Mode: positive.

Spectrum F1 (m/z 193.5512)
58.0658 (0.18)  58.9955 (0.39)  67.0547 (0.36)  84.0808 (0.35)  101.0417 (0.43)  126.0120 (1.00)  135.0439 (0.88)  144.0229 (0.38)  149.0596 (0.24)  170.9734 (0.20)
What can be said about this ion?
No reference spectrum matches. No formula scored well. tR 5.0 min. Collision energy 30.

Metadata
Instrument: Thermo Scientific Q Exactive Plus
